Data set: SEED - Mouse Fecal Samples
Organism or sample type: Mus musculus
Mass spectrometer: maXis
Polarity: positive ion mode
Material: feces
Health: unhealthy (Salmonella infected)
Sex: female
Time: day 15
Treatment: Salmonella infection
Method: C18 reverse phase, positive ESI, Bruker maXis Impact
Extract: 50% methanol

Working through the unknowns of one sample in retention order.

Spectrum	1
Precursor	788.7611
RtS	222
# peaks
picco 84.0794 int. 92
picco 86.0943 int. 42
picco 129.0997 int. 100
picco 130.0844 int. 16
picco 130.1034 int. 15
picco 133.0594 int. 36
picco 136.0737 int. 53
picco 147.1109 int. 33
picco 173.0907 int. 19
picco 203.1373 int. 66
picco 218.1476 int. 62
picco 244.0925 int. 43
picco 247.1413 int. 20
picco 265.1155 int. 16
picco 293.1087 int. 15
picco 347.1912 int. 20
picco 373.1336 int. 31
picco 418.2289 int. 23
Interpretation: Low-mass fragments fit 147.1109 C6H15N2O2+, 84.0794 C5H10N+. Possible markers: 84.0794 (lysine or pipecolate immonium).

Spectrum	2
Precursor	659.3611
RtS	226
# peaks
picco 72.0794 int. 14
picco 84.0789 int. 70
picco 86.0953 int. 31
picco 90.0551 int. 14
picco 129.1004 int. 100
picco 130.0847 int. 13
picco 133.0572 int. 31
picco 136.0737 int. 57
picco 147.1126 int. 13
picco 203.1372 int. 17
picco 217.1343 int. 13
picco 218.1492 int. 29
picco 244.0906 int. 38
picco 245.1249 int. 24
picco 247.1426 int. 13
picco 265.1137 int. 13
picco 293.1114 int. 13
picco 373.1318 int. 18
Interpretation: Ion formula probably C29H51N6O11+. This spectrum alone may not be enough to confirm it. Confidence 0.58.
Peak assignments: 373.1318 C14H21N4O8+ | 247.1426 C14H19N2O2+ | 244.0906 C9H14N3O5+ | 203.1372 C9H19N2O3+ | 136.0737 C8H10NO+ | 130.0847 C6H12NO2+ | 129.1004 C6H13N2O+ | 90.0551 C3H8NO2+ | 86.0953 C5H12N+ | 72.0794 C4H10N+

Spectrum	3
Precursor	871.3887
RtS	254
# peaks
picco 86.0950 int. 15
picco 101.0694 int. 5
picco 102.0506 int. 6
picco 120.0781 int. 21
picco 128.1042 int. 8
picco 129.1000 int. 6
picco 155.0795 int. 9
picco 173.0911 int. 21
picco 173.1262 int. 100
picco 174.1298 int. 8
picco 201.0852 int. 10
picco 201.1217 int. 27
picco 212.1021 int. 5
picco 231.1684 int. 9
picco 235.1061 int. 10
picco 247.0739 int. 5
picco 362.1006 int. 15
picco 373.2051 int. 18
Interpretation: Low-mass fragments fit 101.0694 C4H9N2O+, 86.0950 C5H12N+. Possible markers: 86.0950 (leucine or isoleucine immonium).

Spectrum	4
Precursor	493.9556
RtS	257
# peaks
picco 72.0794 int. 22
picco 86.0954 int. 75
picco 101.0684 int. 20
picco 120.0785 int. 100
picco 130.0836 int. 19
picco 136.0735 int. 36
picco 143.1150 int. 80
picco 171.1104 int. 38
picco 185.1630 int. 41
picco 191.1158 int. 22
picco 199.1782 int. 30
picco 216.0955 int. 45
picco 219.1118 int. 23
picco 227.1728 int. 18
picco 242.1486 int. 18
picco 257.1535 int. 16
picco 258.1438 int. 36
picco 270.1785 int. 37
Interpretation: Low-mass fragments fit 86.0954 C5H12N+, 72.0794 C4H10N+. Possible markers: 86.0954 (leucine or isoleucine immonium).

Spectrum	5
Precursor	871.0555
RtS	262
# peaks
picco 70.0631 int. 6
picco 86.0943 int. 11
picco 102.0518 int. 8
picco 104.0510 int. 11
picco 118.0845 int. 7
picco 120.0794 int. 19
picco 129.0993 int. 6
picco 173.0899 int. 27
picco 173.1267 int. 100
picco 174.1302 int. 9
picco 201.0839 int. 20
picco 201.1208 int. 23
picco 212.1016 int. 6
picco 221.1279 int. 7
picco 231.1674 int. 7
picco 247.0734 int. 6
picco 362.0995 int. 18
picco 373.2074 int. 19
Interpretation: Low-mass fragments fit 173.0899 C7H13N2O3+, 120.0794 C8H10N+, 118.0845 C5H12NO2+. Possible markers: 120.0794 (phenylalanine immonium).

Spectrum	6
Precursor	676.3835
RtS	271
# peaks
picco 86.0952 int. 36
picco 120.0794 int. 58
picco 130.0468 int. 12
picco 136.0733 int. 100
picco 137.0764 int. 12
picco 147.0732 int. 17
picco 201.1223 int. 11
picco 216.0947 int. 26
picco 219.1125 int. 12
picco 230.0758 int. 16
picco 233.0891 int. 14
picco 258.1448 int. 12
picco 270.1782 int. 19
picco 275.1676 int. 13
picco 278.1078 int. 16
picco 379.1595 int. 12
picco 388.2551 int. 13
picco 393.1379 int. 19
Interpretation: Low-mass fragments fit 120.0794 C8H10N+, 86.0952 C5H12N+. Possible markers: 120.0794 (phenylalanine immonium), 86.0952 (leucine or isoleucine immonium).

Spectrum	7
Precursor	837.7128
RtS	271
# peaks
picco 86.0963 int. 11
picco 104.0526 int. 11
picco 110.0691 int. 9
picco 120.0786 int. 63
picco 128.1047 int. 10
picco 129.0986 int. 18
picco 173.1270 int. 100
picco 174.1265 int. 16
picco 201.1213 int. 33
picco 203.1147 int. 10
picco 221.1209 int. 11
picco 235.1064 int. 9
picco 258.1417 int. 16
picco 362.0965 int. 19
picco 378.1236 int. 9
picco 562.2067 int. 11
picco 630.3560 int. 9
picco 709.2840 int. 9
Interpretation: Low-mass fragments fit 174.1265 C12H16N+, 86.0963 C5H12N+.

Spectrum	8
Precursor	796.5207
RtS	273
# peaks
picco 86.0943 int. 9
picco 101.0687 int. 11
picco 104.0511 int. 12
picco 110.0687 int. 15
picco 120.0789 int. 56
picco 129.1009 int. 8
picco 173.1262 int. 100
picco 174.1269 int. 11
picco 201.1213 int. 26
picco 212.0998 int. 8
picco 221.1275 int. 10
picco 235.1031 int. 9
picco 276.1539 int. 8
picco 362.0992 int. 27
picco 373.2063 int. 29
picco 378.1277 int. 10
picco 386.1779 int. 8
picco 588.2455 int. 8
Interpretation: Low-mass fragments fit 120.0789 C8H10N+. Possible markers: 120.0789 (phenylalanine immonium).

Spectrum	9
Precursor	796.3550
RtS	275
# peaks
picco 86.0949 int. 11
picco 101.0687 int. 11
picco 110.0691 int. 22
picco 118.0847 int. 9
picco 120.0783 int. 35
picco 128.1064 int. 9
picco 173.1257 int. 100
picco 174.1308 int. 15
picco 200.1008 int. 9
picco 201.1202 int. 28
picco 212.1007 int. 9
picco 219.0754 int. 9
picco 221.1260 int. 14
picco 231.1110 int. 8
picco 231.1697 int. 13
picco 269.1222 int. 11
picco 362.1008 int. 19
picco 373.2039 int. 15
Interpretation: Low-mass fragments fit 128.1064 C7H14NO+, 118.0847 C5H12NO2+, 86.0949 C5H12N+.

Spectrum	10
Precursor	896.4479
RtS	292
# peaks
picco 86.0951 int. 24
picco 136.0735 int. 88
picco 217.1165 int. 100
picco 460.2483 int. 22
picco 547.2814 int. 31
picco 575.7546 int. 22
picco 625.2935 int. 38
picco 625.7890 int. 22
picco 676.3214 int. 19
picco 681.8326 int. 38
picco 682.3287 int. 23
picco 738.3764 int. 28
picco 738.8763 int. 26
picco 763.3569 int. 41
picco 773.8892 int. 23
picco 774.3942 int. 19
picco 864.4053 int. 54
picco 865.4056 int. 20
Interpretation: Losses from the precursor: CH5N to 865.4056. Low-mass fragments fit 86.0951 C5H12N+. Possible markers: 86.0951 (leucine or isoleucine immonium).

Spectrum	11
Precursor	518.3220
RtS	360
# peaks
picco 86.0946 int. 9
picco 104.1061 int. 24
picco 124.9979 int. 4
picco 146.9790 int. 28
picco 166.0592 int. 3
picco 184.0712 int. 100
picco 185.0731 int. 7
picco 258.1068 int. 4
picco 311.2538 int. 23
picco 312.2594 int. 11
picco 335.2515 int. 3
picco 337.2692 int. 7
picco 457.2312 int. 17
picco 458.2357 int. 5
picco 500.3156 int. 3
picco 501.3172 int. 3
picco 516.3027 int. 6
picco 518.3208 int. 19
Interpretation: Probably LPC 18:3, C26H48NO7P, as [M+H]+. Confidence 0.75.
Peak assignments: 518.3208 precursor | 337.2692 C21H37O3+ (loss of C5H12NO4P) | 311.2538 C19H35O3+ | 258.1068 C8H21NO6P+ | 184.0712 C5H15NO4P+ | 124.9979 C2H6O4P+ | 104.1061 C5H14NO+

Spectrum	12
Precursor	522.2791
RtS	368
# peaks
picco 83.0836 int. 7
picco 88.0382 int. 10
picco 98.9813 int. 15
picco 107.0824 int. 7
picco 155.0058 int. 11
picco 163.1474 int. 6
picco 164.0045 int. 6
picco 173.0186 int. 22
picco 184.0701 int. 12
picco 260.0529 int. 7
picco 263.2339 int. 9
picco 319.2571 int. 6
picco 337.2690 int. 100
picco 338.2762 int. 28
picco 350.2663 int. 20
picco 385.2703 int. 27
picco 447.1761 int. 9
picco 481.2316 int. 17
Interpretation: A weak lead: LPS 18:2, C24H44NO9P, [M+H]+. A better scan would help confirm this. Confidence 0.68.
Peak assignments: 350.2663 C21H36NO3+ (loss of C3H9O6P) | 337.2690 C21H37O3+ (loss of C3H8NO6P) | 263.2339 C18H31O+ | 260.0529 C13H10NO5+ | 173.0186 C3H10O6P+ | 163.1474 C12H19+ | 88.0382 C3H6NO2+

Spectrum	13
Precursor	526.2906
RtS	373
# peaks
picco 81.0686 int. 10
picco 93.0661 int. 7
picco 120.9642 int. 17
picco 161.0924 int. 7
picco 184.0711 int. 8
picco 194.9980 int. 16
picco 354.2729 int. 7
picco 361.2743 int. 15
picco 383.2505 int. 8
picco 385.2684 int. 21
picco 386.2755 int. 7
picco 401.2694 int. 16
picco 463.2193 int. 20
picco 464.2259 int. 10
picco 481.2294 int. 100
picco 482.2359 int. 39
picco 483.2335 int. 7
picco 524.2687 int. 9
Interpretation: Losses from the precursor: C2H7N to 481.2294, C2H8NO4P to 385.2684. Low-mass fragments fit 81.0686 C6H9+.

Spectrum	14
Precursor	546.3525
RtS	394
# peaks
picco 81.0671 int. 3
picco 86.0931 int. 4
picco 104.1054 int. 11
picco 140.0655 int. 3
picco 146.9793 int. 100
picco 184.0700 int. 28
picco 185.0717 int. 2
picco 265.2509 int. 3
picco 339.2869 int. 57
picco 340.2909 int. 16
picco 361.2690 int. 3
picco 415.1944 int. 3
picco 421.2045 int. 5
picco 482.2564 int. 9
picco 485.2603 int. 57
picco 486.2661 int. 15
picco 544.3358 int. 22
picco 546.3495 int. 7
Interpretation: Ion formula C28H53NO7P+; adduct and structure open.

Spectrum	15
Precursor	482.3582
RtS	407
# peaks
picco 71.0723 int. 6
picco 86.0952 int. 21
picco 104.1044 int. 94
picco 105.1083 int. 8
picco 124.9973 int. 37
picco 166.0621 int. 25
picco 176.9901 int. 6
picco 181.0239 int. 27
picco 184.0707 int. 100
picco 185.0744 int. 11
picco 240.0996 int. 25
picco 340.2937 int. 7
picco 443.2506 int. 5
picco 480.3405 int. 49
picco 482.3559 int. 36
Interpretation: Probably LPC O-16:0, C24H52NO6P, as [M+H]+.

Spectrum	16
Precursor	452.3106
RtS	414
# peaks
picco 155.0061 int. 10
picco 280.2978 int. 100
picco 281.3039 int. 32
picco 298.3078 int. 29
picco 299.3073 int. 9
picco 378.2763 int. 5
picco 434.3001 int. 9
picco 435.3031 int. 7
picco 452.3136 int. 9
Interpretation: A weak lead: LPE O-17:1, C22H46NO6P, [M+H]+. Confidence 0.63.
Peak assignments: 452.3136 precursor | 434.3001 C22H45NO5P+ (loss of H2O) | 298.3078 C19H40NO+ (loss of C3H7O5P) | 280.2978 C19H38N+ (loss of C3H9O6P)

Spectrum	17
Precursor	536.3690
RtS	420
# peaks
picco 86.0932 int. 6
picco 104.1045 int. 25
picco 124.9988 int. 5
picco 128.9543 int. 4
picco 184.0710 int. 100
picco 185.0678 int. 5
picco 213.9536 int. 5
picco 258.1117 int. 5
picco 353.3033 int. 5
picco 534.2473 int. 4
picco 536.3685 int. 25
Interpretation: A weak lead: LPC 19:1, C27H54NO7P, [M+H]+. Confidence 0.53.
Peak assignments: 536.3685 precursor | 353.3033 C22H41O3+ (loss of C5H14NO4P) | 184.0710 C5H15NO4P+ | 124.9988 C2H6O4P+

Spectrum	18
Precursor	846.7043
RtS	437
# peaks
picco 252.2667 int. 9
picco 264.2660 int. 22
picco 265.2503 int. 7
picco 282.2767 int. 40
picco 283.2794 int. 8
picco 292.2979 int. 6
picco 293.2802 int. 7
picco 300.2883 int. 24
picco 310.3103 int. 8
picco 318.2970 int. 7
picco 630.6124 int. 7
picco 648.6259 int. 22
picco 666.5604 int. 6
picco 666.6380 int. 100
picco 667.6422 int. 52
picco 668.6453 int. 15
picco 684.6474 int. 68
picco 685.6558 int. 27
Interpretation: Ion formula C48H96NO10+; adduct and structure open. Confidence 0.99.
Peak assignments: 684.6474 C42H86NO5+ (loss of C6H10O5) | 648.6259 C42H82NO3+ (loss of C6H14O7) | 318.2970 C18H40NO3+ | 300.2883 C18H38NO2+ | 293.2802 C20H37O+ | 292.2979 C20H38N+ | 282.2767 C18H36NO+ | 265.2503 C18H33O+ | 264.2660 C18H34N+ | 252.2667 C17H34N+

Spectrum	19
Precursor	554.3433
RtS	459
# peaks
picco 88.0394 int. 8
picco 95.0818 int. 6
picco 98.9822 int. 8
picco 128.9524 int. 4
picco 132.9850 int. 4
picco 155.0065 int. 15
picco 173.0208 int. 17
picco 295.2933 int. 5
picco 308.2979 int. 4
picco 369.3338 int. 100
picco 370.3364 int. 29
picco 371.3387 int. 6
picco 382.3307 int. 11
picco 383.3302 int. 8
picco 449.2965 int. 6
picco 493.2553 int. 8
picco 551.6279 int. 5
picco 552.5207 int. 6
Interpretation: Probably PS O-20:0, C26H52NO9P, as [M+H]+. This ion alone may not settle the call. Confidence 0.76.
Peak assignments: 449.2965 C23H46O6P+ (loss of C3H7NO3) | 382.3307 C23H44NO3+ (loss of C3H9O6P) | 369.3338 C23H45O3+ (loss of C3H8NO6P) | 88.0394 C3H6NO2+

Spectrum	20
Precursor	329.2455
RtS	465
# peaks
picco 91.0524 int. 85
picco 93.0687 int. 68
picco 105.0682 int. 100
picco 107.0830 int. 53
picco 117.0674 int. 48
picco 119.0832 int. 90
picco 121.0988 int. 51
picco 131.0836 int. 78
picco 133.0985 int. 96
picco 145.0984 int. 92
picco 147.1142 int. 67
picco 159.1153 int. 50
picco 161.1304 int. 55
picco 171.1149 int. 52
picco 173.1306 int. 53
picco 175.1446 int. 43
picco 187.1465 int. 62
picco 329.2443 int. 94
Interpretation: Ion formula C22H33O2+; adduct and structure open. A better scan would help confirm this. Much of the strong signal is not assigned to this ion.

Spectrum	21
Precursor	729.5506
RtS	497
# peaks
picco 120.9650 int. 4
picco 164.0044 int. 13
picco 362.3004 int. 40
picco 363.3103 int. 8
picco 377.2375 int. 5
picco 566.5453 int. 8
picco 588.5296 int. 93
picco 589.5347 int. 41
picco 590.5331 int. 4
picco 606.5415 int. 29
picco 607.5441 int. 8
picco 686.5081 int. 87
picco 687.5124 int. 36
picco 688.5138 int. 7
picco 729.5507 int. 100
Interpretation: Probably PE-Cer 36:0;O3, C38H79N2O7P, as [M+Na]+. Confidence 0.89.
Peak assignments: 729.5507 precursor | 588.5296 C36H71NNaO3+ (loss of C2H8NO4P) | 566.5453 C36H72NO3+ (loss of C2H7NNaO4P)

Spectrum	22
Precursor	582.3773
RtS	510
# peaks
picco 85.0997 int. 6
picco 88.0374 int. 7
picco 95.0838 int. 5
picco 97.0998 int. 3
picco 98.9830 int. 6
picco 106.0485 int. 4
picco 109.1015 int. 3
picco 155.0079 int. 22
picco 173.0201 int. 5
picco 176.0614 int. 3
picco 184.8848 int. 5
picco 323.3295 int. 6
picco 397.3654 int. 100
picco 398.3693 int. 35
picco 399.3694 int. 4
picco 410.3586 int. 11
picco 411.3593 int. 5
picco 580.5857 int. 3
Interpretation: A weak lead: LPS 22:0, C28H56NO9P, [M+H]+. Confidence 0.67.
Peak assignments: 410.3586 C25H48NO3+ (loss of C3H9O6P) | 397.3654 C25H49O3+ (loss of C3H8NO6P) | 323.3295 C22H43O+ | 173.0201 C3H10O6P+ | 98.9830 H4O4P+ | 95.0838 C7H11+ | 85.0997 C6H13+

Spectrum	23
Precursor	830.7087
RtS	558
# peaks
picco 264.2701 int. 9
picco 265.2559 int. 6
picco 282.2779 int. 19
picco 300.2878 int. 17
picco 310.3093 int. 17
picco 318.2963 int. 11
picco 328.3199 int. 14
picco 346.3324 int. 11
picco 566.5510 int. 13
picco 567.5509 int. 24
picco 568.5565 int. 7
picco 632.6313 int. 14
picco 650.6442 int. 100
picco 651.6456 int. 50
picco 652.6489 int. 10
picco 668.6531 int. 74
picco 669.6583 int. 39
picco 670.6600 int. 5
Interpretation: Ion formula C48H96NO9+; adduct and structure open. Confidence 0.98.
Peak assignments: 668.6531 C42H86NO4+ (loss of C6H10O5) | 632.6313 C42H82NO2+ (loss of C6H14O7) | 328.3199 C20H42NO2+ | 318.2963 C18H40NO3+ | 310.3093 C20H40NO+ | 300.2878 C18H38NO2+ | 282.2779 C18H36NO+

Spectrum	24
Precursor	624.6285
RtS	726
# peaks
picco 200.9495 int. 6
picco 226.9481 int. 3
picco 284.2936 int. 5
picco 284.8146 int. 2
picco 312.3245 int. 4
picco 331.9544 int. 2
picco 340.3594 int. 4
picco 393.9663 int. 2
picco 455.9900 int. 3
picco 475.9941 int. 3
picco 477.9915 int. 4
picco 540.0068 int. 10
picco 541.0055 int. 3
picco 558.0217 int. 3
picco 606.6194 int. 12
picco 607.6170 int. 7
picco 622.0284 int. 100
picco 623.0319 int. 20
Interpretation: Ion formula probably C40H82NO3+. Much of the strong signal is not assigned to this ion.
